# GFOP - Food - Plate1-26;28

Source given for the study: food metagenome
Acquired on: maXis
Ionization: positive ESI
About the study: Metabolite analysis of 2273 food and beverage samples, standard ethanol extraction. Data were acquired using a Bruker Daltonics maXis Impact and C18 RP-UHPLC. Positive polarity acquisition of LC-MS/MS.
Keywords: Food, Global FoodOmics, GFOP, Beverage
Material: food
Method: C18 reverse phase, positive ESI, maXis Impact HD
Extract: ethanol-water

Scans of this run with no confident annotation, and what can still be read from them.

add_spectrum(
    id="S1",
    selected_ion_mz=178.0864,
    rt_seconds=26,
    peaks={178.0863: (100, "C10H12NO2+ (precursor)"), 176.0699: 4, 163.0637: (38, "C9H9NO2+•"), 162.0552: (18, "C9H8NO2+ (CH4 lost)"), 161.0799: 5, 160.0762: (28, "C10H10NO+ (H2O lost)"), 159.0680: (10, "C10H9NO+•"), 150.0932: 2, 143.0753: 2, 142.0647: (5, "C10H8N+ (2 H2O lost)"), 137.0597: (9, "C8H9O2+ (C2H3N lost)"), 135.0444: (16, "C8H7O2+ (C2H5N lost)"), 132.0829: 10, 132.0614: 2, 131.0759: 2, 130.0644: (3, "C9H8N+ (CH4O2 lost)"), 117.0582: (7, "C8H7N+•"), 116.0588: 3, 115.0547: (9, "C9H7+ (CH5NO2 lost)"), 109.0653: (5, "C7H9O+ (C3H3NO lost)"), 105.0709: 3, 91.0535: (2, "C7H7+ (C3H5NO2 lost)")}
)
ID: C10H12NO2+; most likely C10H11NO2 as [M+H]+. No structure assigned. Confidence 0.80.
Possible structures for C10H11NO2 [M+H]+ (probability): 1,2-Dehydrosalsolinol, CC1=NCCc2cc(O)c(O)cc21 0.40 | CN1C=Cc2cc(O)c(O)cc2C1 (in silico) 0.04 | none of these 0.56

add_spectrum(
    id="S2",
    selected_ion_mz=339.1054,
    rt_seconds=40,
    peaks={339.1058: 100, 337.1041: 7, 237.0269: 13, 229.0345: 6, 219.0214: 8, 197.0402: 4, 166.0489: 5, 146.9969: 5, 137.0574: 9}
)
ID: Tentative composition C14H20NaO8+. Another ion of the same compound would help confirm this.

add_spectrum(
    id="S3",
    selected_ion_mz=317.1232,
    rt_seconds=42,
    peaks={245.0814: (11, "C14H13O4+ (H8O4 lost)"), 233.0811: (7, "C13H13O4+ (CH8O4 lost)"), 217.0866: (9, "C13H13O3+ (CH8O5 lost)"), 203.0706: (34, "C12H11O3+ (C2H10O5 lost)"), 199.0764: (8, "C13H11O2+ (CH10O6 lost)"), 191.0703: (15, "C11H11O3+ (C3H10O5 lost)"), 185.0591: (9, "C12H9O2+ (C2H12O6 lost)"), 179.0706: (28, "C10H11O3+ (C4H10O5 lost)"), 175.0751: (25, "C11H11O2+ (C3H10O6 lost)"), 173.0600: (10, "C11H9O2+ (C3H12O6 lost)"), 167.0695: (7, "C9H11O3+ (C5H10O5 lost)"), 165.0553: (15, "C9H9O3+ (C5H12O5 lost)"), 161.0596: (24, "C10H9O2+ (C4H12O6 lost)"), 157.0642: (14, "C11H9O+ (C3H12O7 lost)"), 151.0753: (40, "C9H11O2+ (C5H10O6 lost)"), 149.0593: (29, "C9H9O2+ (C5H12O6 lost)"), 145.0629: 7, 138.0620: 8, 137.0597: (100, "C8H9O2+ (C6H12O6 lost)"), 133.0647: (9, "C9H9O+ (C5H12O7 lost)"), 129.0699: (12, "C10H9+ (C4H12O8 lost)"), 119.0496: (8, "C8H7O+ (C6H14O7 lost)")}
)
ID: [M+H]+ of C14H20O8; a weak lead is Hydroxytyrosol 1-O-glucoside, OCC1OC(OCCc2ccc(O)c(O)c2)C(O)C(O)C1O or something close to it. Confidence 0.56.
Possible structures for C14H20O8 [M+H]+ (probability): Hydroxytyrosol 1-O-glucoside, OCC1OC(OCCc2ccc(O)c(O)c2)C(O)C(O)C1O 0.11 | none of these 0.89

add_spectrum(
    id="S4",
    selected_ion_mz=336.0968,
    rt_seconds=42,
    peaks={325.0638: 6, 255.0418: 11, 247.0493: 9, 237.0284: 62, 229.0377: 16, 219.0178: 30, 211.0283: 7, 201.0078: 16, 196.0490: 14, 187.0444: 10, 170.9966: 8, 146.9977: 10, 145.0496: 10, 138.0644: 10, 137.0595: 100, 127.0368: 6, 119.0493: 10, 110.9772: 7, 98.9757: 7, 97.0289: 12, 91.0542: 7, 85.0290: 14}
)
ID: Small ions: 145.0496 C6H9O4+, 97.0289 C5H5O2+, 91.0542 C7H7+, 85.0290 C4H5O2+.

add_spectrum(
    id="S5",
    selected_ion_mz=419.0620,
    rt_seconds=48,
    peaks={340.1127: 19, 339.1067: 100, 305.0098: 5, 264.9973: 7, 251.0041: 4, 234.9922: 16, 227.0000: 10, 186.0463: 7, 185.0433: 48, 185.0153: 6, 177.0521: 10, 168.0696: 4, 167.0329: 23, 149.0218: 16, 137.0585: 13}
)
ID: Tentative composition C14H20NaO11S+.

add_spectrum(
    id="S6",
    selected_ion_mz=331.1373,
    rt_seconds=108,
    peaks={259.0970: (10, "C15H15O4+ (H8O4 lost)"), 231.1040: 10, 219.1041: 6, 205.0848: 14, 203.1079: 7, 201.0921: 5, 193.0866: (15, "C11H13O3+ (C4H10O5 lost)"), 191.0741: 5, 189.0918: (13, "C12H13O2+ (C3H10O6 lost)"), 187.0773: 7, 179.0691: 10, 175.0772: 12, 174.0693: 5, 165.0914: (27, "C10H13O2+ (C5H10O6 lost)"), 163.0775: 7, 157.0628: 9, 152.0792: 11, 151.0752: (100, "C9H11O2+ (C6H12O6 lost)"), 149.0595: (24, "C9H9O2+ (C6H14O6 lost)"), 137.0600: (7, "C8H9O2+ (C7H14O6 lost)"), 129.0703: (5, "C10H9+"), 105.0340: (7, "C7H5O+")}
)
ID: [M+H]+ of C15H22O8; a weak lead is COc1cc(CCO)ccc1OC1OC(CO)C(O)C(O)C1O or something close to it. Confidence 0.62.

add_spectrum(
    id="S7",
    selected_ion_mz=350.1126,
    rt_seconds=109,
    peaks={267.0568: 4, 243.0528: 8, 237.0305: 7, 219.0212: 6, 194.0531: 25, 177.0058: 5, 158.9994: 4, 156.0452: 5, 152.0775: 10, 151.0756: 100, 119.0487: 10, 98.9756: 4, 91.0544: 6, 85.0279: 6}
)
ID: Small ions: 151.0756 C9H11O2+, 91.0544 C7H7+, 85.0279 C4H5O2+.

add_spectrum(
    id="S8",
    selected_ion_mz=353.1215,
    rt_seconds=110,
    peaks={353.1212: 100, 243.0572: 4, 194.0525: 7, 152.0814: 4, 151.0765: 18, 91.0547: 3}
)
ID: Ion formula C15H22NaO8+; adduct and structure open. Another ion of the same compound would help confirm this.

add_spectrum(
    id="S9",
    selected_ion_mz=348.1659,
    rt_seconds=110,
    peaks={267.0538: 5, 243.0568: 5, 237.0272: 5, 194.0541: 16, 158.9960: 5, 152.0800: 9, 151.0749: (100, "C9H11O2+ (C6H15NO6 lost)"), 119.0477: 10, 98.9753: 5, 91.0518: 5}
)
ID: Tentative composition C15H26NO8+. Another ion of the same compound would help confirm this. Confidence 0.85.

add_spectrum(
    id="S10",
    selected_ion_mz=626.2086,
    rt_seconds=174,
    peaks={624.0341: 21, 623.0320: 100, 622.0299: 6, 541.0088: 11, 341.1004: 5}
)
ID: Tentative composition C28H36NO15+. Another ion of the same compound would help confirm this. Some main peaks are unassigned, so the spectrum may be mixed.

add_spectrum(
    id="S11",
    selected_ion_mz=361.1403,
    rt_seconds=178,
    peaks={361.1394: (65, "C18H21N2O6+ (precursor)"), 317.1480: 10, 269.1281: (4, "C16H17N2O2+ (C2H4O4 lost)"), 211.0717: (17, "C9H11N2O4+ (C9H10O2 lost)"), 179.0824: (5, "C9H11N2O2+ (C9H10O4 lost)"), 177.0542: (6, "C10H9O3+ (C8H12N2O3 lost)"), 167.0723: 4, 165.0642: 4, 152.0771: 14, 151.0754: (100, "C9H11O2+"), 150.0551: (6, "C8H8NO2+"), 136.0512: 4, 135.0900: 6, 133.0706: 5, 121.0741: 7, 119.0488: (25, "C8H7O+"), 106.0654: (5, "C7H8N+"), 91.0538: (11, "C7H7+")}
)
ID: C18H21N2O6+; most likely C18H20N2O6 as [M+H]+. No structure assigned. Likely class: Phenols. Confidence 0.87.
Possible structures for C18H20N2O6 [M+H]+ (probability): betaxanthin, COc1cc(CCNC=CC2=CC(C(=O)O)=NC(C(=O)O)C2)ccc1O 0.48 | none of these 0.52

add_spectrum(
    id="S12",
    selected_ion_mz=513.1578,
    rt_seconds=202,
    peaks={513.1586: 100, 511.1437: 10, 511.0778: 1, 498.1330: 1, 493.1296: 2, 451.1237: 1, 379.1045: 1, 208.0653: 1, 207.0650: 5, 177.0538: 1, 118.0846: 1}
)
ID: Tentative composition C21H30NaO13+.

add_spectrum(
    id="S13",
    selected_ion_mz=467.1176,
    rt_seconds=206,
    peaks={467.1162: (100, "C19H24NaO12+ (precursor)"), 449.1058: (2, "C19H22NaO11+ (H2O lost)"), 447.0587: 3, 429.0549: 2, 413.0730: 2, 395.0672: 7, 333.0936: (6, "C15H18NaO7+ (C4H6O5 lost)"), 292.0860: 4, 291.0840: (30, "C13H16NaO6+ (C6H8O6 lost)"), 287.0429: 5, 269.0309: 4, 251.0215: 2, 205.0030: 2, 194.0806: 16, 179.0595: 2, 178.0586: 7, 177.0546: (45, "C10H9O3+"), 168.9867: 2, 151.0754: (9, "C9H11O2+"), 149.0616: 2, 145.0290: (20, "C9H5O2+"), 131.0477: (6, "C7H8NaO+")}
)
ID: [M+Na]+ of C19H24O12; a weak lead is COc1cc(C=CC(=O)OCC(O)COC2OC(C(=O)O)C(O)C(O)C2O)ccc1O or something close to it. Confidence 0.58.
Possible structures for C19H24O12 [M+Na]+ (probability): COc1cc(C=CC(=O)OCC(O)COC2OC(C(=O)O)C(O)C(O)C2O)ccc1O 0.14 | COc1cc(C=CC(=O)OCC(CO)OC2OC(C(=O)O)C(O)C(O)C2O)ccc1O (in silico) 0.03 | none of these 0.83

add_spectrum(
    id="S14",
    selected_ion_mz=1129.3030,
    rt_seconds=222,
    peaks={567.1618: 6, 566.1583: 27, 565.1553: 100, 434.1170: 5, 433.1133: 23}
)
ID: Ion formula C52H57O28+; adduct and structure open. Some main peaks are unassigned, so the spectrum may be mixed.

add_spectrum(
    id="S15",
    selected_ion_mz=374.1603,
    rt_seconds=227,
    peaks={204.0649: (15, "C11H10NO3+ (C9H14O3 lost)"), 181.0876: 6, 178.0560: 6, 177.0548: (100, "C10H9O3+ (C10H15NO3 lost)"), 175.0375: 6, 149.0602: (9, "C9H9O2+"), 146.0324: 9, 145.0283: (65, "C9H5O2+"), 117.0335: (11, "C8H5O+")}
)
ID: [M+H]+ of C20H23NO6; a weak lead is COc1cc(C=CC(=O)NCCc2cc(OC)c(O)c(OC)c2)ccc1O or something close to it. Confidence 0.52.
Possible structures for C20H23NO6 [M+H]+ (probability): COc1cc(C=CC(=O)NCCc2cc(OC)c(O)c(OC)c2)ccc1O 0.40 | none of these 0.60

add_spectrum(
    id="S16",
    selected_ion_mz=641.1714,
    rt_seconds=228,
    peaks={477.1292: 6, 476.1272: 22, 475.1241: (9, "C23H23O11+ (C5H10O6 lost)"), 356.0853: 7, 355.0812: (6, "C19H15O7+"), 318.0691: 18, 317.0658: (100, "C16H13O7+")}
)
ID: [M+H]+ of C28H32O17; a weak lead is RH-Mpap, COc1cc(O)c2c(=O)c(OC3OC(CO)C(O)C(O)C3OC3OC(CO)C(O)C(O)C3O)c(-c3ccc(O)c(O)c3)oc2c1 or something close to it. Another ion of the same compound would help confirm this. Confidence 0.55.

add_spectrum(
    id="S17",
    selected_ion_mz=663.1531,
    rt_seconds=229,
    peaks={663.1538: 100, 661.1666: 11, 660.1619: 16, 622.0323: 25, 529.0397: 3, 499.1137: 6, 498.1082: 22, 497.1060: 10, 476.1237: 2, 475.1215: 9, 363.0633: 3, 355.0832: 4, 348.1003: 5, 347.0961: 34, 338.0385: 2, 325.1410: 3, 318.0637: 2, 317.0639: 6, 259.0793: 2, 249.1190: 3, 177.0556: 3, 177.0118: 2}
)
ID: C28H32NaO17+; most likely C28H32O17 as [M+Na]+. No structure assigned.

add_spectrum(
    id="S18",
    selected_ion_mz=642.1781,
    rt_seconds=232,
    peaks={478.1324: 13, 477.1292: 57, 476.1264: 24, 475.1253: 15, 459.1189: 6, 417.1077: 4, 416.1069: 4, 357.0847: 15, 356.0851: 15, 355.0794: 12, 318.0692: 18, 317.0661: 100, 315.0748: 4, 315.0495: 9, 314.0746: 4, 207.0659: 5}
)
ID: Formula candidates: C26H32N3O16+ (100% of fragment height). The first would be C26H31N3O16 as [M+H]+. Assuming C26H32N3O16+: assigned ions: 477.1292 C25H21N2O8+, 476.1264 C15H26NO16+, 475.1253 C23H23O11+, 459.1189 C25H19N2O7+, 417.1077 C23H17N2O6+, 317.0661 C16H13O7+, 315.0495 C16H11O7+, 207.0659 C11H11O4+.

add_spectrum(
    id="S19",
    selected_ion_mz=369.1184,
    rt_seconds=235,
    peaks={351.0984: 7, 323.0955: 13, 299.0416: 6, 287.0374: 7, 209.1505: 9, 208.0682: 17, 207.0664: 84, 191.1435: (32, "C13H19O+ (C4H2O8 lost)"), 176.0444: 8, 175.0396: (100, "C10H7O3+ (C7H14O6 lost)"), 173.1317: (7, "C13H17+ (C4H4O9 lost)"), 165.1247: 8, 157.0337: (7, "C3H9O7+"), 151.1105: 10, 149.1326: (20, "C11H17+"), 147.0437: (46, "C9H7O2+"), 138.0989: 8, 137.0959: (58, "C9H13O+"), 135.0797: (14, "C9H11O+"), 133.1017: (52, "C10H13+"), 121.1016: (12, "C9H13+"), 119.0485: (18, "C8H7O+")}
)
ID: C17H21O9+; most likely C17H20O9 as [M+H]+. No structure assigned. Likely class: Cinnamic acids and derivatives. Confidence 0.83.

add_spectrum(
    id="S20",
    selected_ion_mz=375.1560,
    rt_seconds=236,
    peaks={302.1237: 8, 301.1180: (57, "C16H17N2O4+ (C3H6O2 lost)"), 283.1085: (25, "C16H15N2O3+ (C3H8O3 lost)"), 273.1222: (20, "C15H17N2O3+ (C4H6O3 lost)"), 255.1131: (24, "C15H15N2O2+ (C4H8O4 lost)"), 204.0659: (40, "C11H10NO3+ (C8H13NO3 lost)"), 190.0492: (15, "C10H8NO3+ (C9H15NO3 lost)"), 177.0539: (14, "C10H9O3+ (C9H14N2O3 lost)"), 172.0391: (17, "C10H6NO2+"), 166.0872: (14, "C9H12NO2+"), 166.0499: (9, "C8H8NO3+"), 162.0556: (5, "C9H8NO2+"), 149.0434: 10, 148.0395: (100, "C8H6NO2+"), 145.0281: (10, "C9H5O2+"), 138.0925: 6, 136.0771: 5, 110.0962: (4, "C7H12N+")}
)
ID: C19H23N2O6+; most likely C19H22N2O6 as [M+H]+. No structure assigned. Confidence 0.83.

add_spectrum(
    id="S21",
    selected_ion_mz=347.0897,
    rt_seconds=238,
    peaks={287.0455: 7, 237.0280: 37, 219.0174: 23, 203.0219: 8, 201.0068: 15, 189.0115: 10, 178.0578: 6, 177.0551: (100, "C10H9O3+ (C9H7NaO2 lost)"), 177.0109: 6, 173.0122: 6, 161.0107: 4, 158.9975: 6, 155.0016: 5, 149.0614: 7, 146.0338: 6, 145.0282: (63, "C9H5O2+"), 134.9989: 6, 134.0396: 6, 117.0325: 15, 116.9845: 7, 110.9741: 4, 98.9748: 13}
)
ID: Tentative composition C19H16NaO5+. Another ion of the same compound would help confirm this. Confidence 0.72.

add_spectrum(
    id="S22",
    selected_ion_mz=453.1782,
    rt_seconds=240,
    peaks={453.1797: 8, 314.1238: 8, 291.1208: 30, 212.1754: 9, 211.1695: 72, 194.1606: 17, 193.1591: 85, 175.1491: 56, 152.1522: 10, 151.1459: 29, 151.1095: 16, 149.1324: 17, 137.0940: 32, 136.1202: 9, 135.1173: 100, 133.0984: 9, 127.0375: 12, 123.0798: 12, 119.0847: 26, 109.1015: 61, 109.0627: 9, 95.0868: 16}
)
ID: Small ions: 149.1324 C11H17+, 135.1173 C10H15+, 109.1015 C8H13+.
